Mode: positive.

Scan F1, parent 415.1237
109.028 32
139.075 151 C8H11O2+
167.070 999 C9H11O3+
179.070 35
191.070 65 C11H11O3+
209.080 37
221.082 49
303.328 32
Assignment: Best ion formula, uncertain: C18H23O11+. Retention time: 7.9 min.

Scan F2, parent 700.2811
137.059 846 C8H9O2+
161.060 244 C10H9O2+
175.075 321 C11H11O2+
187.075 229 C12H11O2+
247.076 88
251.107 461 C17H15O2+
259.075 52 C18H11O2+
261.091 58
279.102 858 C18H15O3+
291.102 185 C19H15O3+
293.117 71 C19H17O3+
311.128 999
323.128 220
370.029 56
Assignment: The ion is C32H46NO16+. Likely class: 2-arylbenzofuran flavonoids. Retention time: 8.2 min.

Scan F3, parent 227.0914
95.049 75 C6H7O+
97.065 38
140.046 422 C7H8O3+•
153.054 50 C8H9O3+ (C3H6O2 lost)
167.071 75 C9H11O3+ (C2H4O2 lost)
171.065 159 C8H11O4+ (C3H4O lost)
181.049 999 C9H9O4+ (C2H6O lost)
Assignment: [M+H]+ of C11H14O5; a weak lead is COc1cc(C(=O)CCO)cc(OC)c1O or something close to it. Likely class: Organooxygen compounds. Retention time: 8.3 min.
Chance of each structure for C11H14O5 [M+H]+: COc1cc(C(=O)CCO)cc(OC)c1O 31%; 3-hydroxy-1-(3-hydroxy-4,5-dimethoxyphenyl)propan-1-one, COc1cc(C(=O)CCO)cc(O)c1OC 4%; none of these 65%

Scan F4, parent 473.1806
86.096 63
137.059 999 C8H9O2+
145.065 231 C10H9O+
157.065 337 C11H9O+
161.059 198 C10H9O2+
162.067 104 C10H10O2+•
169.064 243 C12H9O+
221.096 89 C16H13O+
233.096 268 C17H13O+
249.090 114 C17H13O2+
261.091 591 C18H13O2+
265.123 64
281.117 220 C18H17O3+
293.118 99
Assignment: [M+H-H2O]+ of C25H30O10; a weak lead is COc1cc(C2Oc3ccc(C=CCOC4OC(CO)C(O)C(O)C4O)cc3C2CO)ccc1O or something close to it. Likely class: 2-arylbenzofuran flavonoids. Retention time: 8.4 min.
Chance of each structure for C25H30O10 [M+H-H2O]+: COc1cc(C2Oc3ccc(C=CCOC4OC(CO)C(O)C(O)C4O)cc3C2CO)ccc1O 34%; none of these 66%

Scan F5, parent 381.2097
107.085 105 C8H11+
133.100 97 C10H13+
135.116 147 C10H15+
145.101 101 C11H13+
147.116 152 C11H15+
159.116 112 C12H15+
161.132 105 C12H17+
173.132 216 C13H17+
175.148 199 C13H19+
187.148 235 C14H19+
189.164 316 C14H21+
201.163 250 C15H21+
213.164 101 C16H21+
283.242 999 C21H31+ (H2O4S lost)
Assignment: Best ion formula, uncertain: C21H33O4S+. Likely class: Steroids and steroid derivatives. Retention time: 8.5 min.

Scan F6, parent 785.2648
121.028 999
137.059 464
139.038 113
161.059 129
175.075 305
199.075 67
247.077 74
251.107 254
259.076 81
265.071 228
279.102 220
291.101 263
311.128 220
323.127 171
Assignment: Fragments with one fitting formula: 139.038 C7H7O3+, 137.059 C8H9O2+. No confident formula. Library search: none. Retention time: 8.6 min.

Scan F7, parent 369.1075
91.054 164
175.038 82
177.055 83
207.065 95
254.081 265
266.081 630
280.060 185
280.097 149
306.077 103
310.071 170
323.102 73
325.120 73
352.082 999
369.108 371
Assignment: Tentative formulas, best first: C19H17N2O6+ 0.61. Top candidate: [M+H]+ of C19H16N2O6. Under C19H17N2O6+: peaks explained: 352.082 C19H14NO6+, 323.102 C18H15N2O4+, 310.071 C17H12NO5+, 280.097 C17H14NO3+, 280.060 C16H10NO4+, 266.081 C16H12NO3+, 254.081 C15H12NO3+, 207.065 C11H11O4+, 177.055 C10H9O3+, 175.038 C10H7O3+, 91.054 C7H7+. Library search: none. Retention time: 8.6 min.

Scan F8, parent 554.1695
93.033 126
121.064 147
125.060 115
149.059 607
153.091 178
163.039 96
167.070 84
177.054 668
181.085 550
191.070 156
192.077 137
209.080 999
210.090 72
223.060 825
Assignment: Fragments with one fitting formula: 167.070 C9H11O3+, 153.091 C9H13O2+, 125.060 C7H9O2+, 121.064 C8H9O+, 93.033 C6H5O+. Tentative formulas, best first: C25H32NO11S+ 0.38. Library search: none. Retention time: 8.7 min.

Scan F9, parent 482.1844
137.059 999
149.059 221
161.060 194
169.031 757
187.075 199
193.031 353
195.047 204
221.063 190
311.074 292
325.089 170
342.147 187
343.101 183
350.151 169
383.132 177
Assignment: Likely calcium adduct ion: CaC17H36N3O8S+. Retention time: 8.7 min.

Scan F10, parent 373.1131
86.096 99
105.033 999 C7H5O+
120.854 51
131.117 53
137.059 108 C8H9O2+
141.017 105 C6H5O4+
179.070 252 C10H11O3+
185.799 55
201.054 128 C12H9O3+
242.150 90
257.026 143
293.081 82
356.223 69
Assignment: Likely O=C(OCC(O)COC1OC(C(=O)O)C(O)C(O)C1O)c1ccccc1 or a close isomer (C16H20O10, [M+H]+). Likely class: Organooxygen compounds. Retention time: 8.7 min.
Chance of each structure for C16H20O10 [M+H]+: O=C(OCC(O)COC1OC(C(=O)O)C(O)C(O)C1O)c1ccccc1 37%; O=C(OCC(CO)OC1OC(C(=O)O)C(O)C(O)C1O)c1ccccc1 (in silico) 6%; none of these 57%

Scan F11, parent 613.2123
85.028 88 C4H5O2+
149.059 679 C9H9O2+
153.054 875 C8H9O3+
165.055 114 C9H9O3+
177.054 999 C10H9O3+
207.066 70
219.065 682 C12H11O4+
249.076 74 C13H13O5+
261.075 208 C14H13O5+
271.097 117
279.087 244
283.096 202 C17H15O4+
297.099 77
313.107 223
Assignment: Best ion formula, uncertain: C28H37O15+. Retention time: 8.7 min.

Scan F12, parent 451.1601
141.054 51 C7H9O3+
149.059 407 C9H9O2+
153.054 999 C8H9O3+
233.215 43
327.099 44
Assignment: Likely formula C22H26O10 ([M+H]+, ion C22H27O10+). Likely class: Flavonoids. Retention time: 8.7 min.

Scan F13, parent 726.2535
121.064 132 C8H9O+
125.059 75 C7H9O2+
149.059 499 C9H9O2+
153.090 184 C9H13O2+
162.021 304 C5H8NO3S+
177.054 590 C10H9O3+
179.048 490
181.085 501 C10H13O3+
191.070 79 C11H11O3+
209.080 999 C11H13O4+
223.042 242 C11H11O3S+
233.058 277 C8H13N2O4S+
291.065 88 C18H11O4+
308.093 134 C6H18N3O11+
Assignment: Best ion formula, uncertain: C32H44N3O14S+. Likely class: Carboxylic acids and derivatives. Retention time: 8.8 min.
Chance of each structure for C32H43N3O14S [M+H]+: COc1cc(C(SCC(NC(=O)CCC(N)C(=O)O)C(=O)NCC(=O)O)C(CO)Oc2c(OC)cc(C=CCO)cc2OC)cc(OC)c1O (in silico) 12%; none of these 88%

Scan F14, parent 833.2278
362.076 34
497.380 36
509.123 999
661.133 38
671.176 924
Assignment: Best ion formula, uncertain: C42H41O18+. A better scan would help confirm this. Retention time: 9.0 min.

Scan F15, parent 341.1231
103.054 199 C8H7+
131.049 746 C9H7O+
133.064 115 C9H9O+
137.059 999 C8H9O2+
161.060 136 C10H9O2+
163.075 556 C10H11O2+
175.075 320 C11H11O2+
187.075 140 C12H11O2+
219.080 202
231.080 161
248.082 112
251.106 362
279.101 130
291.101 114
Assignment: Best ion formula, uncertain: C16H21O8+. Retention time: 9.0 min.

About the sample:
Organism or sample type: Sorghum bicolor
Mass spectrometer: Orbitrap Fusion
Preparation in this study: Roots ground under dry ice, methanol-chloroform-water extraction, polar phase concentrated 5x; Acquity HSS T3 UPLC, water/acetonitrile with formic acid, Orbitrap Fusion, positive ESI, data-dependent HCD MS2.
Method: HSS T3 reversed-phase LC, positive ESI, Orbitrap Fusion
Strain: accession PI56
Material: root
Dataset: Sorghum Root Metabolomics
Keywords: Sorghum, root, plant
MassIVE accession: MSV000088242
